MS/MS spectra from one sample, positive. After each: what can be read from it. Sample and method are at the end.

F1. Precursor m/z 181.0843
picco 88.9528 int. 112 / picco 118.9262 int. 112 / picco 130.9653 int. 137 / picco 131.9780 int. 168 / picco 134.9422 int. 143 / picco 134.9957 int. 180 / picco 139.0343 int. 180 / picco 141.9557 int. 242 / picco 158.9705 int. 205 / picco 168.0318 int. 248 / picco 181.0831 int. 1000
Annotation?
Ion formula probably C8H14NaO3+. A better scan would help confirm this. Some main peaks are unassigned, so the spectrum may be mixed. RT = 0.9 min

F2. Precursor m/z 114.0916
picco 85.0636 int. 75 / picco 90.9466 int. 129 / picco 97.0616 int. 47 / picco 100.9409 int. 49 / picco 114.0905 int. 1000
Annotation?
Ion formula probably C6H12NO+. RT = 1.0 min

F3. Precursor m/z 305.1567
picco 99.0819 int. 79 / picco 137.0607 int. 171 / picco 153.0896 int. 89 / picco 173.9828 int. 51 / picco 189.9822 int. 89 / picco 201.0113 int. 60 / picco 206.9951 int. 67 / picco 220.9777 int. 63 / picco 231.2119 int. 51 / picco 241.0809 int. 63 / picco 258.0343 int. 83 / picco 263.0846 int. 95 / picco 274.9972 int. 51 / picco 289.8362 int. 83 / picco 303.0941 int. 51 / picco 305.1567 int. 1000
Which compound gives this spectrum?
Ion formula C12H26NaO7+; adduct and structure open. Another ion of the same compound would help confirm this. RT = 1.6 min

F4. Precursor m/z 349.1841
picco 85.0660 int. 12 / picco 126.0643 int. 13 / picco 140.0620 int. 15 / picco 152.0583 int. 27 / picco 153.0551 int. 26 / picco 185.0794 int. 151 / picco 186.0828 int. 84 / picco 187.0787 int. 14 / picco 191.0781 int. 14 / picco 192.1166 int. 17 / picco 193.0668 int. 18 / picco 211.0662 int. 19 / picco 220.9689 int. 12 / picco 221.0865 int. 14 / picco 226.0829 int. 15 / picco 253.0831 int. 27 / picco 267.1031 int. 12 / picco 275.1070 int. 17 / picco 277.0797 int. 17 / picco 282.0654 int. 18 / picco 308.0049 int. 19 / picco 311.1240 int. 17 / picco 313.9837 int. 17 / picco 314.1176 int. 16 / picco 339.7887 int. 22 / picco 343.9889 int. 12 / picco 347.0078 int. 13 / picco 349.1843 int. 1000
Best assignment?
Ion formula C14H30NaO8+; adduct and structure open. Another ion of the same compound would help confirm this. RT = 2.0 min

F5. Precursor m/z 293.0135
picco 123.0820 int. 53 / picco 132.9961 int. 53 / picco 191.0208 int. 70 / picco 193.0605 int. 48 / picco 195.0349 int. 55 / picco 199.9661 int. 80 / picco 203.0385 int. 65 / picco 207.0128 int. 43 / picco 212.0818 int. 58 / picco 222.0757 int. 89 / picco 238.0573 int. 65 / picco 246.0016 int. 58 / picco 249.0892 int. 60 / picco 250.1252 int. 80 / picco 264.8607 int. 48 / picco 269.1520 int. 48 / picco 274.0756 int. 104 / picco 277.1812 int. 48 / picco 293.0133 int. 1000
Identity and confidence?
Ion formula C9H10N4NaO2S2+; adduct and structure open. Another ion of the same compound would help confirm this. RT = 2.1 min

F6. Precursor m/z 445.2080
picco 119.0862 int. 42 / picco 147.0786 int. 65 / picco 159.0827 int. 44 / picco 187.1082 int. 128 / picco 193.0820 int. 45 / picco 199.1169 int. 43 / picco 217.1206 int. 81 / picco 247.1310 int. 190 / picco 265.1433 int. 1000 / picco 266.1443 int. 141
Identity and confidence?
Tentatively dihydrophaseic acid 4-O-glucoside, CC(C=CC1(O)C2(C)COC1(C)CC(OC1OC(CO)C(O)C(O)C1O)C2)=CC(=O)O or a related isomer (C21H32O10, [M+H]+). A better scan would help confirm this. (p = 0.54). RT = 2.3 min.
Assigned peaks: 265.1433: C15H21O4+ | 119.0862: C9H11+
Candidates for C21H32O10 [M+H]+, with the chance of each: dihydrophaseic acid 4-O-glucoside, CC(C=CC1(O)C2(C)COC1(C)CC(OC1OC(CO)C(O)C(O)C1O)C2)=CC(=O)O: 0.46 | not listed: 0.54

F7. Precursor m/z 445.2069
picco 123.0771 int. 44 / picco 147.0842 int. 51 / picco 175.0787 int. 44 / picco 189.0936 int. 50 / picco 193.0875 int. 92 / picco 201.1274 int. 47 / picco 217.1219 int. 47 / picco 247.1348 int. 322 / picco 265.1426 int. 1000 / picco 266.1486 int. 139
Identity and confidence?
Ion C21H33O10+, likely [M+H]+ of C21H32O10; structure open. A better scan would help confirm this. (p = 0.82). RT = 2.3 min.
Assigned peaks: 265.1426: C15H21O4+ | 217.1219: C14H17O2+ | 201.1274: C14H17O+
Candidates for C21H32O10 [M+H]+, with the chance of each: dihydrophaseic acid 4-O-glucoside, CC(C=CC1(O)C2(C)COC1(C)CC(OC1OC(CO)C(O)C(O)C1O)C2)=CC(=O)O: 0.19 | not listed: 0.81

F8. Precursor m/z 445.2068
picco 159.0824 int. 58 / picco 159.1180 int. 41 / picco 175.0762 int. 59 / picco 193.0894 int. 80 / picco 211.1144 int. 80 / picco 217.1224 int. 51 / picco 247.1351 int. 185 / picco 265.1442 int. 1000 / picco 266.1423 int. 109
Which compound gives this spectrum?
Ion formula C21H33O10+; adduct and structure open. A better scan would help confirm this. RT = 2.4 min

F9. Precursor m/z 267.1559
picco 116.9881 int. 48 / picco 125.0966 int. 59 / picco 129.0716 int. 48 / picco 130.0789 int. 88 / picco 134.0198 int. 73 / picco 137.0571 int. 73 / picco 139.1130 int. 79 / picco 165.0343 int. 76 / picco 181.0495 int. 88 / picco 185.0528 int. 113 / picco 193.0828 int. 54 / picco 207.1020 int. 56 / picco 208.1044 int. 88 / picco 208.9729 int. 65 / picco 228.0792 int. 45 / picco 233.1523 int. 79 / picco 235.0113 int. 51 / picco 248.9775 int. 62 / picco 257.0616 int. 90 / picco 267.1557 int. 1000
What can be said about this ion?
Ion formula probably C13H24NaO4+. A better scan would help confirm this. RT = 2.4 min

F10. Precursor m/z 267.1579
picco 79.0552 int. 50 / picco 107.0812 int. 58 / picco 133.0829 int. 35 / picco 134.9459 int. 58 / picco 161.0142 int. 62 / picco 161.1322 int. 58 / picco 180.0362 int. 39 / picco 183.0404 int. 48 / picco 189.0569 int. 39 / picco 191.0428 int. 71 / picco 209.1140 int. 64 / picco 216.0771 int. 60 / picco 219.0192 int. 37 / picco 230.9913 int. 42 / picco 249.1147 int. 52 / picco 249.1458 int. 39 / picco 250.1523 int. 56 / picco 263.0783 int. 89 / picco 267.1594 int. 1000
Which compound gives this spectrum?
Ion formula probably C15H23O4+. A better scan would help confirm this. RT = 2.4 min

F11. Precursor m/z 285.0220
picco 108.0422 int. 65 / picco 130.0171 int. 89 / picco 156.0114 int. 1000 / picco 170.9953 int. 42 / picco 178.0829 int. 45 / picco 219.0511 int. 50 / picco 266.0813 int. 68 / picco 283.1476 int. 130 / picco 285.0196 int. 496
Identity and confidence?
[M+H]+ of C10H9ClN4O2S; best candidate, uncertain: Sulfachloropyridazine, Nc1ccc(S(=O)(=O)Nc2ccc(Cl)nn2)cc1. Likely class: Benzene and substituted derivatives. A better scan would help confirm this. (p = 0.53). RT = 2.4 min.
Assigned peaks: 285.0196: C10H10ClN4O2S+ (precursor) | 170.9953: C6H4ClN2O2+ | 156.0114: C6H6NO2S+ | 130.0171: C4H5ClN3+
Candidates for C10H9ClN4O2S [M+H]+, with the chance of each: Sulfachloropyridazine, Nc1ccc(S(=O)(=O)Nc2ccc(Cl)nn2)cc1: 0.53 | Sulfaclozine, Nc1ccc(S(=O)(=O)Nc2cncc(Cl)n2)cc1: 0.32 | not listed: 0.15

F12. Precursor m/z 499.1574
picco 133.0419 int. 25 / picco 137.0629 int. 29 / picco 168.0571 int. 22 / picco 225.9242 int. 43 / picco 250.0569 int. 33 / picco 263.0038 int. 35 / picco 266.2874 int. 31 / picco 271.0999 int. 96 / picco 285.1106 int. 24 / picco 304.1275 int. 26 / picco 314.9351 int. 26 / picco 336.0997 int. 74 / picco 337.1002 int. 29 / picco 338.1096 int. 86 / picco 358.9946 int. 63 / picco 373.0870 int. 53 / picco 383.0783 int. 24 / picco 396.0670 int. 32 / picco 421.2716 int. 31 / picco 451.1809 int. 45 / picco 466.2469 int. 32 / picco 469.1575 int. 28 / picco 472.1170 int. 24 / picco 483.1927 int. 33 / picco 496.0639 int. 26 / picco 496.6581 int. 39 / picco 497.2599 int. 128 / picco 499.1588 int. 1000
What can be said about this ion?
Ion formula probably C21H32KO11+. Another ion of the same compound would help confirm this. RT = 2.4 min

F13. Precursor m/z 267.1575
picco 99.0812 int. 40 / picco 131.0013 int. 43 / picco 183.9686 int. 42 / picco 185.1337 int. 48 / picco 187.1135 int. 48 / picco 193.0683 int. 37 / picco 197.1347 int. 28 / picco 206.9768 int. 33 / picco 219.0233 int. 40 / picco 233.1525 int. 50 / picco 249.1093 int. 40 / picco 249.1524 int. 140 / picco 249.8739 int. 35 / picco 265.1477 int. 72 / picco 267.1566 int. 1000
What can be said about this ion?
Ion formula probably C13H24NaO4+. A better scan would help confirm this. RT = 2.5 min

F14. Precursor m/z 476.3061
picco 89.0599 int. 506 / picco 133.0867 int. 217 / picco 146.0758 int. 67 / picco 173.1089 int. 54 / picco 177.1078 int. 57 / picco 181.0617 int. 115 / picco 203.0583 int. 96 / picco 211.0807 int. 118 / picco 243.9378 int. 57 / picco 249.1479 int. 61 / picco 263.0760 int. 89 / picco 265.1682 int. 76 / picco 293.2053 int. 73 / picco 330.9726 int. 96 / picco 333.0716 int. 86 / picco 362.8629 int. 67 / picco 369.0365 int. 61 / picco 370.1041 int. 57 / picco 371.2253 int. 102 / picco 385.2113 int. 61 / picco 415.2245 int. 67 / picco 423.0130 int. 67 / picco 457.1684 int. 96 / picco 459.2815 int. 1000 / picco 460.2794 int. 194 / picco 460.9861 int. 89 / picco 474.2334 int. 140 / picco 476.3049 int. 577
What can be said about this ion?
Ion formula probably C20H46NO11+. RT = 2.5 min

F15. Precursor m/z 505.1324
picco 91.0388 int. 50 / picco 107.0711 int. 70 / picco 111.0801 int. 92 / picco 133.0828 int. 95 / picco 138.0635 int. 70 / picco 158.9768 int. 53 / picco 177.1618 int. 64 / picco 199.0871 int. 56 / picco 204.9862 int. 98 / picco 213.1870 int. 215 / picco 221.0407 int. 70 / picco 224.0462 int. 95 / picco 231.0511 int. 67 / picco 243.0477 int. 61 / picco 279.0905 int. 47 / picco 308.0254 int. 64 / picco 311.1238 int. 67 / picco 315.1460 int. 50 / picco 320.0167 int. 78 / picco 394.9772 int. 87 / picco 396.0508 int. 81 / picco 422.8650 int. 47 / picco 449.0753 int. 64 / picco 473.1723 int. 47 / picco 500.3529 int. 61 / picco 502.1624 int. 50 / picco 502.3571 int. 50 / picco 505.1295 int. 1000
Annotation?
Ion formula probably C22H26NaO12+. A better scan would help confirm this. RT = 2.7 min

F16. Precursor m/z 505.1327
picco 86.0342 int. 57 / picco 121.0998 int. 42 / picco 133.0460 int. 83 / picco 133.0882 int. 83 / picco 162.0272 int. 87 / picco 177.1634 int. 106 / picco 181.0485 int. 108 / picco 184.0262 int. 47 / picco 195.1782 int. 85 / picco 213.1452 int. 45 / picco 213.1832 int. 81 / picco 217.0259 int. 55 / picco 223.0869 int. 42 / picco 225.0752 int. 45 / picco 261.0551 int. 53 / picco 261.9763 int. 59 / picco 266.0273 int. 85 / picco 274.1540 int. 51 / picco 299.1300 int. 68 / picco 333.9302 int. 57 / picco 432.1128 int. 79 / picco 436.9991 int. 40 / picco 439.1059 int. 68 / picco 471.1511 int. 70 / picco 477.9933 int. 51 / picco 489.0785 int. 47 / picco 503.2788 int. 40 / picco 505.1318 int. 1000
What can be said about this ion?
Ion formula probably C22H26NaO12+. A better scan would help confirm this. RT = 2.7 min

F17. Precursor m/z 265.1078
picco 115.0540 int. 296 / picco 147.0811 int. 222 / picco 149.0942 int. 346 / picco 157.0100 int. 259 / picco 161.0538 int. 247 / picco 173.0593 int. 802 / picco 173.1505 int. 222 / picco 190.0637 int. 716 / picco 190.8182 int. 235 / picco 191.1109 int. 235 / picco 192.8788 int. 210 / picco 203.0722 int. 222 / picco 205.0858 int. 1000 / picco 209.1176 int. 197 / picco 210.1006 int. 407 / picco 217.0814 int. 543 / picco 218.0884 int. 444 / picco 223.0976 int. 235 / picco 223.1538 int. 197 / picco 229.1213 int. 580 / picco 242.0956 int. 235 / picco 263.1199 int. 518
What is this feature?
Ion formula C14H17O5+; adduct and structure open. A better scan would help confirm this. RT = 2.9 min

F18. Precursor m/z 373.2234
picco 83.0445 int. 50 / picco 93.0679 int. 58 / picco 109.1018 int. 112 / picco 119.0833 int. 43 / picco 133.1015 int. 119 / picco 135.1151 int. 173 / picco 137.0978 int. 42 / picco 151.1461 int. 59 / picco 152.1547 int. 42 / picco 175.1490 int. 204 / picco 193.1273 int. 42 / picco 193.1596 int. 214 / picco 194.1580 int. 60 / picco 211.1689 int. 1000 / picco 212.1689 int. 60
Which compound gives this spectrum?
Ion C19H33O7+, likely [M+H]+ of C19H32O7; structure open. A better scan would help confirm this. (p = 0.76). RT = 3.0 min.
Assigned peaks: 211.1689: C13H23O2+ | 133.1015: C10H13+ | 109.1018: C8H13+

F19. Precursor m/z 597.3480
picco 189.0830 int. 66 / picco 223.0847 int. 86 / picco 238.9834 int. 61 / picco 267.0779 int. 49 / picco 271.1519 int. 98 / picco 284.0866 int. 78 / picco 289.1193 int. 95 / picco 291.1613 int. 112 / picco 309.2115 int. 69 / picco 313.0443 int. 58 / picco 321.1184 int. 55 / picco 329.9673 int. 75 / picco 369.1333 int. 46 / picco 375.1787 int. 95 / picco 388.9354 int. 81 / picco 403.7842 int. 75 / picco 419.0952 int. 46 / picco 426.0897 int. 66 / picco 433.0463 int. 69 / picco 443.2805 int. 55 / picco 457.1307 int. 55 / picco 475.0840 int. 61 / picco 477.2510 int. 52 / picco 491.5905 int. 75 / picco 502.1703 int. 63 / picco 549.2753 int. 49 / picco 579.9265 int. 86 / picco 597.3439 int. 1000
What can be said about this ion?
Ion formula probably C26H54NaO13+. Another ion of the same compound would help confirm this. RT = 3.0 min
